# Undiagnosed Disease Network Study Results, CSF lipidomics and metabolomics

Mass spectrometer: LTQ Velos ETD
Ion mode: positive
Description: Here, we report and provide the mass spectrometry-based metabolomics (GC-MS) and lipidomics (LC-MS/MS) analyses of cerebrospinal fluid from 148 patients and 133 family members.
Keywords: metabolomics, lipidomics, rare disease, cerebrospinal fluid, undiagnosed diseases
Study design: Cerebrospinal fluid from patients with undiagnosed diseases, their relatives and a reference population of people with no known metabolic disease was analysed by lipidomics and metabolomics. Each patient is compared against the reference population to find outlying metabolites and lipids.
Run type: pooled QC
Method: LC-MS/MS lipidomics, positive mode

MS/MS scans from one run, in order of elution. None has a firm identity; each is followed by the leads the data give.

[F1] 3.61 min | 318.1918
97.0646(40) <C6H9O+>
99.0441(100) <C5H7O2+>
101.0599(13) <C5H9O2+>
113.0597(53) <C6H9O2+>
114.9092(8)
115.0755(33) <C6H11O2+>
129.9961(7)
139.8427(8)
157.0866(39) <C8H13O3+>
220.8067(7)
272.2108(12)
300.2068(17)
-> C15H28NO6+; most likely C15H24O6 as [M+NH4]+. No structure assigned. Estimated probability 0.89.

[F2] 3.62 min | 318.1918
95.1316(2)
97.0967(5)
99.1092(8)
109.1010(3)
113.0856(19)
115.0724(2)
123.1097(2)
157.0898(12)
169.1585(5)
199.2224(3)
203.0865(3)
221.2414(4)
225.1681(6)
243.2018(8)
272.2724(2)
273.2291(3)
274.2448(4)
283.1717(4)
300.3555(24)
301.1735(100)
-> The ion is C15H28NO6+. A better scan would help confirm this.

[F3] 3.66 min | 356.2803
121.0651(31) <C8H9O+>
133.0864(16)
139.0757(5) <C8H11O2+>
147.0809(4)
165.0916(50) <C10H13O2+>
183.1026(3)
209.1180(4)
227.1285(100) <C12H19O4+>
286.0106(2)
-> [M+NH4]+ of C20H34O4; a weak lead is CC(C)(C)CC(C)(C)c1ccc(OCCOCCOCCO)cc1 or something close to it. Class: Benzene and substituted derivatives. Estimated probability 0.52.
Chance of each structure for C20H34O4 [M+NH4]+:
  38% CC(C)(C)CC(C)(C)c1ccc(OCCOCCOCCO)cc1
  6% CCCCCC(C)(C)c1ccc(OCCOCCOCCO)cc1
  56% something else

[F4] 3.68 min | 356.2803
227.1293(100) <C12H19O4+>
339.1668(75)
-> Ion formula probably C20H38NO4+. Estimated probability 0.52.

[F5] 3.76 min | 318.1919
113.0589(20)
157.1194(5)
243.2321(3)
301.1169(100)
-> The ion is C15H28NO6+. A better scan would help confirm this. Some main peaks are unassigned, so the spectrum may be mixed.

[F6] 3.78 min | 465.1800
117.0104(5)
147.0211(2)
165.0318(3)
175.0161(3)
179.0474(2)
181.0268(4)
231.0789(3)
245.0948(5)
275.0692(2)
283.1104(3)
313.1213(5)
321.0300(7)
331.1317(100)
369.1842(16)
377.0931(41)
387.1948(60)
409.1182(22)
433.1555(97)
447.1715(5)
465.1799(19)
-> Precursor loses CH4O to 433.1555, C4H8 to 409.1182. No confident formula. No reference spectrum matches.

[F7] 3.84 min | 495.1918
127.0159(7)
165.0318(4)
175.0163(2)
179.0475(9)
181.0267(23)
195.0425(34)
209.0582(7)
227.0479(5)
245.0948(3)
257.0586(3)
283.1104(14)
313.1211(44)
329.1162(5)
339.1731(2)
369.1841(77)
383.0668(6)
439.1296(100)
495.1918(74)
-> Precursor loses C4H8 to 439.1296. Formula candidates: C21H37O9P2+ (100% of fragment height). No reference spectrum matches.

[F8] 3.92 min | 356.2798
121.0650(35) <C8H9O+>
133.0863(16)
139.0757(6) <C8H11O2+>
147.0808(2)
165.0915(52) <C10H13O2+>
183.1021(3)
209.1180(5)
227.1284(100) <C12H19O4+>
-> [M+NH4]+ of C20H34O4; a weak lead is CC(C)(C)CC(C)(C)c1ccc(OCCOCCOCCO)cc1 or something close to it. Class: Benzene and substituted derivatives. Estimated probability 0.52.
Chance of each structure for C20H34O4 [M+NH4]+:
  38% CC(C)(C)CC(C)(C)c1ccc(OCCOCCOCCO)cc1
  6% CCCCCC(C)(C)c1ccc(OCCOCCOCCO)cc1
  56% something else

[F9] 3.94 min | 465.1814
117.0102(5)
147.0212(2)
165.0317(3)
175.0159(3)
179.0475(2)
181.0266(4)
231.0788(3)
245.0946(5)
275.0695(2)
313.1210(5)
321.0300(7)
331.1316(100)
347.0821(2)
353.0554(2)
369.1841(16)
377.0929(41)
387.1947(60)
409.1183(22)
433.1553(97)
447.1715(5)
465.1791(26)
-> Precursor loses CH4O to 433.1553, C4H8 to 409.1183. No confident formula. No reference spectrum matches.

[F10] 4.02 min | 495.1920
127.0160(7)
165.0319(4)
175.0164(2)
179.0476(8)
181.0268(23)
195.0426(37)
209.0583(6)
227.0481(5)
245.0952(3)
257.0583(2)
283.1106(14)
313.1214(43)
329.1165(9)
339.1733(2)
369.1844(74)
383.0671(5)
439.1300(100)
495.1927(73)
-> Precursor loses C4H8 to 439.1300. Formula candidates: C21H37O9P2+ (100% of fragment height). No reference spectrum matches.

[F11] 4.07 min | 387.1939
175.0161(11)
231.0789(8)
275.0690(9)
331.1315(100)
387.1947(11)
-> Precursor loses C4H8 to 331.1315. Formula candidates: C19H32O6P+ (100% of fragment height). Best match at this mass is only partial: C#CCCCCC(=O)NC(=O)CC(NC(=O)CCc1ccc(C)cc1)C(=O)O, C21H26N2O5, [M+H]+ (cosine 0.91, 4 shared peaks).

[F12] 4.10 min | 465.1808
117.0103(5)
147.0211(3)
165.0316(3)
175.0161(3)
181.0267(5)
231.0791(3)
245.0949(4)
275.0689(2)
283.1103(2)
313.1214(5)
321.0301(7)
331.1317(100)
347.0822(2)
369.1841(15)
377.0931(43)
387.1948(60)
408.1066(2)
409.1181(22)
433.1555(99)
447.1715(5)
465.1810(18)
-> Precursor loses CH4O to 433.1555, C4H8 to 409.1181. No confident formula. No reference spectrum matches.

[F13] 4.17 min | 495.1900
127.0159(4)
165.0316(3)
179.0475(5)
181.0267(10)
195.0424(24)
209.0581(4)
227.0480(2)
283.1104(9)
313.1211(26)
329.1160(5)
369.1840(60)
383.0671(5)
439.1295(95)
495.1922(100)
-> Precursor loses C4H8 to 439.1295. Formula candidates: C21H37O9P2+ (100% of fragment height). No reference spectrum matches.

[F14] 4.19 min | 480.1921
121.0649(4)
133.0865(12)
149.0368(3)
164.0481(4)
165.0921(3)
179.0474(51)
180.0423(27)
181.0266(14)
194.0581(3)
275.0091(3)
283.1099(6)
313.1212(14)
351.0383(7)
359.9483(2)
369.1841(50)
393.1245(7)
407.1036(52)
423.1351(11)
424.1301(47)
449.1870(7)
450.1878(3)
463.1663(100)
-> Precursor loses NH3 to 463.1663, C4H8 to 424.1301. Formula candidates: C29H26N3O4+ (96% of fragment height). Under C29H26N3O4+: fragment formulas: 463.1663 C29H23N2O4+, 424.1301 C25H18N3O4+, 423.1351 C26H19N2O4+, 407.1036 C25H15N2O4+, 393.1245 C25H17N2O3+, 369.1841 C26H25O2+, 121.0649 C8H9O+. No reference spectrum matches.

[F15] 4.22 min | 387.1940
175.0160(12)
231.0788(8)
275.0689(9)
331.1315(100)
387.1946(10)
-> Precursor loses C4H8 to 331.1315. Formula candidates: C19H32O6P+ (100% of fragment height). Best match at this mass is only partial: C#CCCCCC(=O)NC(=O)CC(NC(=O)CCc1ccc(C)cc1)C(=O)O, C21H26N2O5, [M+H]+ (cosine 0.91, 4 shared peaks).

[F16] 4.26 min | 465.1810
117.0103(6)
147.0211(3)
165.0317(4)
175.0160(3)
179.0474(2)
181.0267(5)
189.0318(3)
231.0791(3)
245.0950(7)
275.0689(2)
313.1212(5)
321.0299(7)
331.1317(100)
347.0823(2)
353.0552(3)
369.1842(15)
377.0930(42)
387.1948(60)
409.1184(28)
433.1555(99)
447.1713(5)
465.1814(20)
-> Precursor loses CH4O to 433.1555, C4H8 to 409.1184. No confident formula. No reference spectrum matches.

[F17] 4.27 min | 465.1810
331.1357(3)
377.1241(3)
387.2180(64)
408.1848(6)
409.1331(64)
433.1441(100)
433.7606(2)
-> Formula candidates: C21H29N4O6S+ (85% of fragment height). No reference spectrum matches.

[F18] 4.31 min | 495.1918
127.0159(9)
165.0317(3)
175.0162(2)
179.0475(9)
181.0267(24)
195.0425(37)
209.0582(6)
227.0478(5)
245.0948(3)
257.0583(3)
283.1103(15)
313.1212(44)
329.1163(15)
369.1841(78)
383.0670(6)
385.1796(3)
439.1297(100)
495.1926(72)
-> Precursor loses C4H8 to 439.1297. Formula candidates: C21H37O9P2+ (100% of fragment height). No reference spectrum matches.

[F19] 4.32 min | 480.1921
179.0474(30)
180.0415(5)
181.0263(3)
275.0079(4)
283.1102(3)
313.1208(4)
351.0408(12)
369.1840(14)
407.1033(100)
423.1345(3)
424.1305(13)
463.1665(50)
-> Precursor loses NH3 to 463.1665, C4H8 to 424.1305. Formula candidates: C29H26N3O4+ (94% of fragment height). Under C29H26N3O4+: main product ions: 463.1665 C29H23N2O4+, 424.1305 C25H18N3O4+, 407.1033 C25H15N2O4+, 369.1840 C26H25O2+, 180.0415 C7H6N3O3+. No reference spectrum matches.

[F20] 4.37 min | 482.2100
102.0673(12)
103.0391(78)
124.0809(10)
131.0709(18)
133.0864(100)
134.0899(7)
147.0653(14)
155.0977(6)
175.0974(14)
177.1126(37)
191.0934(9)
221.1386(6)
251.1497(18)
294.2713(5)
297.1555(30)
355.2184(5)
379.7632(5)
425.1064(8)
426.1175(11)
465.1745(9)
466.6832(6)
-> Fragments with one fitting formula: 103.0391 C4H7O3+. No confident formula. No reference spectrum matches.

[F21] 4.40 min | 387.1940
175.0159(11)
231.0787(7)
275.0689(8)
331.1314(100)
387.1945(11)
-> Precursor loses C4H8 to 331.1314. Formula candidates: C19H32O6P+ (100% of fragment height). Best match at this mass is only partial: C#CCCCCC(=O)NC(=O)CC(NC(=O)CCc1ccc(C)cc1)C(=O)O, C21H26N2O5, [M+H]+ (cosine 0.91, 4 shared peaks).

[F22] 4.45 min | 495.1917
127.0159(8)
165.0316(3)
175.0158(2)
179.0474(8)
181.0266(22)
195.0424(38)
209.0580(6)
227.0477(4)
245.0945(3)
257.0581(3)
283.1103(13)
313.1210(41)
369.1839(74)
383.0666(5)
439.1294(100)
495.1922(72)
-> Precursor loses C4H8 to 439.1294. Formula candidates: C21H37O9P2+ (100% of fragment height). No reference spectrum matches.
